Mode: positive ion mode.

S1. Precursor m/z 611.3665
strong (>30%): 499.2416 [C32H36O3P+]
medium (5-30%): 443.1791 [C28H28O3P+] 555.3042 [C36H44O3P+ loss of C4H8]
Annotation?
Ion formula probably C40H52O3P+. Likely class: Benzene and substituted derivatives. RT 985 s.
Structure candidates for C40H51O3P [M+H]+, most likely first: CC(C)(C)c1ccc(OP(Oc2ccc(-c3ccccc3)cc2)Oc2ccc(C(C)(C)C)cc2C(C)(C)C)c(C(C)(C)C)c1 (in silico) (10%) | other (90%)

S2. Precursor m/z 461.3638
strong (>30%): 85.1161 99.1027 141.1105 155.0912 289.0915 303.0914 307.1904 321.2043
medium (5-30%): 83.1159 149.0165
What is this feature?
The ion is C29H49O4+. A better scan would help confirm this. Much of the strong signal is not assigned to this ion. RT 965 s.

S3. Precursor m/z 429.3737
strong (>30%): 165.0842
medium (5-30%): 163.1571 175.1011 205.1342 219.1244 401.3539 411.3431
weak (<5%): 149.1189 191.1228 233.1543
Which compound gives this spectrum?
The ion is C29H49O2+. A better scan would help confirm this. Much of the strong signal is not assigned to this ion. RT 941 s.

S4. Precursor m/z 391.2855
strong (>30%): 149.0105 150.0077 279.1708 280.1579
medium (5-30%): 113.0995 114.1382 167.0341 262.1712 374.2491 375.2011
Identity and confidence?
Ion formula probably C24H39O4+. A better scan would help confirm this. Much of the strong signal is not assigned to this ion. RT 918 s.

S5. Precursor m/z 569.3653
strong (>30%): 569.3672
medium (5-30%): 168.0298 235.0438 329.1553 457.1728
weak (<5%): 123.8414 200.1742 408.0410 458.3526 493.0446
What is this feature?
Ion formula probably C30H58KO5S+. Another ion of the same compound would help confirm this. RT 990 s.

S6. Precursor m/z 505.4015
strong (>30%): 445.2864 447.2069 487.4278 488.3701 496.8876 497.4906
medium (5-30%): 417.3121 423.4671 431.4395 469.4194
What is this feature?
Ion formula probably C30H53N2O4+. A better scan would help confirm this. RT 957 s.

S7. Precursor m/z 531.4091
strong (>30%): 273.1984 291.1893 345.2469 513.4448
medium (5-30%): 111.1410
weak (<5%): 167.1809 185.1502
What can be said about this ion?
Ion formula probably C30H59O5S+. A better scan would help confirm this. Much of the strong signal is not assigned to this ion. RT 993 s.

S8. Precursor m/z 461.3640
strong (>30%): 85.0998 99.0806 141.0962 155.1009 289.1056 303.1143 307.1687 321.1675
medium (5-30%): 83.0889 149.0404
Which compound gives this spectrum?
Ion formula probably C29H49O4+. A better scan would help confirm this. Much of the strong signal is not assigned to this ion. RT 952 s.

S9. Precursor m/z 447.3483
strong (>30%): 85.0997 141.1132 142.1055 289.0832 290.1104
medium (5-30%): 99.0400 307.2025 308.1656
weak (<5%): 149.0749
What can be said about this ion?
The ion is C28H47O4+. A better scan would help confirm this. Much of the strong signal is not assigned to this ion. RT 920 s.

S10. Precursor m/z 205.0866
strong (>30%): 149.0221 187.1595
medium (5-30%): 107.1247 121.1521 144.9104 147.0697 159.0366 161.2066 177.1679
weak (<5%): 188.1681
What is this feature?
The ion is C12H13O3+. A better scan would help confirm this. RT 954 s.

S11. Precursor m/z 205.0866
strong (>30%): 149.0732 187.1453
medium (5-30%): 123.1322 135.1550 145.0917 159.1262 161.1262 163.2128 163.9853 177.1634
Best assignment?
Ion formula probably C12H13O3+. A better scan would help confirm this. Much of the strong signal is not assigned to this ion. RT 912 s.

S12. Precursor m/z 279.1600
strong (>30%): 149.0240 [C8H5O3+]
medium (5-30%): 279.1575 [precursor]
Identity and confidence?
[M+H]+ of C16H22O4; a weak lead is Dibutyl phthalate, CCCCOC(=O)c1ccccc1C(=O)OCCCC or something close to it. Likely class: Benzene and substituted derivatives. RT 909 s.
Structure candidates for C16H22O4 [M+H]+, most likely first: Dibutyl phthalate, CCCCOC(=O)c1ccccc1C(=O)OCCCC (52%) | Diisobutyl phthalate, CC(C)COC(=O)c1ccccc1C(=O)OCC(C)C (8%) | Octyl hydrogen phthalate, CCCCCCCCOC(=O)c1ccccc1C(=O)O (4%) | other (36%)

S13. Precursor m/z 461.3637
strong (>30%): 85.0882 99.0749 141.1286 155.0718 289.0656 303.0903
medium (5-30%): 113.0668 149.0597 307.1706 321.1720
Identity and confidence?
The ion is C29H49O4+. A better scan would help confirm this. Much of the strong signal is not assigned to this ion. RT 988 s.

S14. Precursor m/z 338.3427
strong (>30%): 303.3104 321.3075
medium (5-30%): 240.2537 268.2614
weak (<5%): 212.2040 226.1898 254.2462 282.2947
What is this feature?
The ion is C22H44NO+. A better scan would help confirm this. Much of the strong signal is not assigned to this ion. RT 908 s.

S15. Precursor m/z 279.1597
strong (>30%): 149.0239 [C8H5O3+]
medium (5-30%): 279.1581 [precursor]
What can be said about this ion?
Ion C16H23O4+, likely [M+H]+ of C16H22O4; structure open. Likely class: Benzene and substituted derivatives. RT 988 s.
Structure candidates for C16H22O4 [M+H]+, most likely first: Octyl hydrogen phthalate, CCCCCCCCOC(=O)c1ccccc1C(=O)O (28%) | Dibutyl phthalate, CCCCOC(=O)c1ccccc1C(=O)OCCCC (7%) | Diisobutyl phthalate, CC(C)COC(=O)c1ccccc1C(=O)OCC(C)C (6%) | other (59%)

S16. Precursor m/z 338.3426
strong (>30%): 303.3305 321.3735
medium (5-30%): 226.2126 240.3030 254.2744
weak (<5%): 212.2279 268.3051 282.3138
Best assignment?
The ion is C22H44NO+. A better scan would help confirm this. Much of the strong signal is not assigned to this ion. RT 950 s.

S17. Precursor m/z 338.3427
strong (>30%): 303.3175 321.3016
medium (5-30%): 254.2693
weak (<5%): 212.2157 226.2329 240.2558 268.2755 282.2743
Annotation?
The ion is C22H44NO+. A better scan would help confirm this. RT 923 s.

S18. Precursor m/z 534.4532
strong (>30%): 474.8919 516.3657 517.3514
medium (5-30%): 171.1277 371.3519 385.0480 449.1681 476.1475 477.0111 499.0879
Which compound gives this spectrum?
Ion formula probably C33H60NO4+. A better scan would help confirm this. Much of the strong signal is not assigned to this ion. RT 917 s.

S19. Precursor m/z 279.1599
strong (>30%): 149.0240 [C8H5O3+]
medium (5-30%): 279.1585 [precursor]
Best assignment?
Ion C16H23O4+, likely [M+H]+ of C16H22O4; structure open. Likely class: Benzene and substituted derivatives. RT 920 s.
Structure candidates for C16H22O4 [M+H]+, most likely first: Dibutyl phthalate, CCCCOC(=O)c1ccccc1C(=O)OCCCC (30%) | Diisobutyl phthalate, CC(C)COC(=O)c1ccccc1C(=O)OCC(C)C (6%) | Octyl hydrogen phthalate, CCCCCCCCOC(=O)c1ccccc1C(=O)O (6%) | other (58%)

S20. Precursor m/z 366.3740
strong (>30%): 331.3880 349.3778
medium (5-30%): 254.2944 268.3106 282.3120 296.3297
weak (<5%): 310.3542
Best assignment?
The ion is C24H48NO+. A better scan would help confirm this. Much of the strong signal is not assigned to this ion. RT 973 s.

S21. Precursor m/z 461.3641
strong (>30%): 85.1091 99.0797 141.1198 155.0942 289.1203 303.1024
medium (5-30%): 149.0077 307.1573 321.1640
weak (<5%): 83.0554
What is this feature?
The ion is C29H49O4+. A better scan would help confirm this. Much of the strong signal is not assigned to this ion. RT 996 s.

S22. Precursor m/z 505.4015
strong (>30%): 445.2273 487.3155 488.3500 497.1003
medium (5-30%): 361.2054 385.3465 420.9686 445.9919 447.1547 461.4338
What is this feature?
Ion formula probably C30H53N2O4+. A better scan would help confirm this. Much of the strong signal is not assigned to this ion. RT 946 s.

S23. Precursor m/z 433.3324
strong (>30%): 98.9844 149.0240 [C8H5O3+]
medium (5-30%): 167.0351 [C8H7O4+] 210.9508 241.1223
What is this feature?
Ion formula probably C27H45O4+. RT 927 s.
Structure candidates for C27H44O4 [M+H]+, most likely first: 2-O-decyl 1-O-nonyl benzene-1,2-dicarboxylate, CCCCCCCCCCOC(=O)c1ccccc1C(=O)OCCCCCCCCC (16%) | other (84%)

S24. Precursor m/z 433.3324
strong (>30%): 149.0239 [C8H5O3+]
medium (5-30%): 98.9842
weak (<5%): 210.9503
Annotation?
Ion formula probably C27H45O4+. RT 913 s.
Structure candidates for C27H44O4 [M+H]+, most likely first: 2-O-decyl 1-O-nonyl benzene-1,2-dicarboxylate, CCCCCCCCCCOC(=O)c1ccccc1C(=O)OCCCCCCCCC (16%) | other (84%)

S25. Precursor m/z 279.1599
strong (>30%): 149.0240 [C8H5O3+]
medium (5-30%): 279.1567
Identity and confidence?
Ion C16H23O4+, likely [M+H]+ of C16H22O4; structure open. RT 948 s.
Structure candidates for C16H22O4 [M+H]+, most likely first: Dibutyl phthalate, CCCCOC(=O)c1ccccc1C(=O)OCCCC (30%) | Octyl hydrogen phthalate, CCCCCCCCOC(=O)c1ccccc1C(=O)O (7%) | Diisobutyl phthalate, CC(C)COC(=O)c1ccccc1C(=O)OCC(C)C (7%) | other (56%)

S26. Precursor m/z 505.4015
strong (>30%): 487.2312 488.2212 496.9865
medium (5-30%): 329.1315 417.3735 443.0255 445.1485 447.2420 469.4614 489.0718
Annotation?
Ion formula probably C30H53N2O4+. A better scan would help confirm this. Much of the strong signal is not assigned to this ion. RT 997 s.

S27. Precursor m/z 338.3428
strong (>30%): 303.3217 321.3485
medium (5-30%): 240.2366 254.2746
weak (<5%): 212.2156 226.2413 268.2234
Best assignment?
The ion is C22H44NO+. A better scan would help confirm this. Much of the strong signal is not assigned to this ion. RT 960 s.

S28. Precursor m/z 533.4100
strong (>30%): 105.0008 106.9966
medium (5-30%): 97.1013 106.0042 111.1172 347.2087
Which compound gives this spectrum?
Fragments with one fitting formula: 111.1172 C8H15+, 97.1013 C7H13+. No confident formula. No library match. RT 986 s.

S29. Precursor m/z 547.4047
strong (>30%): 120.9958 [C3H5O3S+]
medium (5-30%): 102.9851 [C3H3O2S+] 193.0174 [C6H9O5S+]
Identity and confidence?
Ion formula probably C30H59O6S+. RT 1003 s.

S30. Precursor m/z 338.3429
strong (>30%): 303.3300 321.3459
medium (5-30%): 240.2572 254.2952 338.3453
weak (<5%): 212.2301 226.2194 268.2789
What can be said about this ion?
The ion is C22H44NO+. A better scan would help confirm this. Much of the strong signal is not assigned to this ion. RT 937 s.

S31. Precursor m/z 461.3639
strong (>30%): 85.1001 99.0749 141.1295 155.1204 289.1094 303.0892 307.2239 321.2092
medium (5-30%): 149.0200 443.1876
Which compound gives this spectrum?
The ion is C29H49O4+. A better scan would help confirm this. Much of the strong signal is not assigned to this ion. RT 942 s.

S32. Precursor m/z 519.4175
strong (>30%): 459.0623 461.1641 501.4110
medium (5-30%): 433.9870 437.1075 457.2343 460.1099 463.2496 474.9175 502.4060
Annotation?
Ion formula probably C31H55N2O4+. A better scan would help confirm this. RT 955 s.

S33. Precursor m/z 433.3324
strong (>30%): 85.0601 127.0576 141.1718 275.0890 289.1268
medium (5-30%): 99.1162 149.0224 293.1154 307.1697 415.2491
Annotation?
Ion formula probably C27H45O4+. A better scan would help confirm this. Much of the strong signal is not assigned to this ion. RT 928 s.

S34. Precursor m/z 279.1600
strong (>30%): 149.0239 [C8H5O3+]
medium (5-30%): 279.1573 [precursor]
Best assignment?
[M+H]+ of C16H22O4; a weak lead is Dibutyl phthalate, CCCCOC(=O)c1ccccc1C(=O)OCCCC or something close to it. Likely class: Benzene and substituted derivatives. RT 958 s.
Structure candidates for C16H22O4 [M+H]+, most likely first: Dibutyl phthalate, CCCCOC(=O)c1ccccc1C(=O)OCCCC (52%) | Diisobutyl phthalate, CC(C)COC(=O)c1ccccc1C(=O)OCC(C)C (5%) | Octyl hydrogen phthalate, CCCCCCCCOC(=O)c1ccccc1C(=O)O (4%) | other (39%)

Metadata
Instrument: LTQ Velos ETD
Study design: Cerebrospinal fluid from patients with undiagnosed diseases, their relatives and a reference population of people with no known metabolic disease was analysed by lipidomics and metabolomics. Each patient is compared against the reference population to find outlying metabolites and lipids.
Run type: pooled QC
Method: LC-MS/MS lipidomics, positive mode
Project: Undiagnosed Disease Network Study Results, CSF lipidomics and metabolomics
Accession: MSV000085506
